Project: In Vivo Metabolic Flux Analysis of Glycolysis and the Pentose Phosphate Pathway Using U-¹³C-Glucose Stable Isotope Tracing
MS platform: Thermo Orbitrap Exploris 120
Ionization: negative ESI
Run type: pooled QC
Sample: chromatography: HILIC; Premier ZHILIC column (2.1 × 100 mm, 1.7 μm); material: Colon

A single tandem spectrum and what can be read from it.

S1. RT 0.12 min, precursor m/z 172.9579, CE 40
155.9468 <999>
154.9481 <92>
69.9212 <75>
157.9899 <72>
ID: Likely inorganic or metal-containing ion.
